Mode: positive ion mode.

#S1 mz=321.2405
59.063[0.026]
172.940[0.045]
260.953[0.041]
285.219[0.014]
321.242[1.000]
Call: Ion formula probably C18H34NaO3+. Another ion of the same compound would help confirm this. tR 1.2 min.

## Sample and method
Sample origin: Homo sapiens
Clinical group: healthy control
Material: fasted plasma
Method: positive mode QTOF
Project: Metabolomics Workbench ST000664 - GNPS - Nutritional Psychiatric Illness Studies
Tags: Metabolomics Workbench, ST000664, MS analysis
Accession: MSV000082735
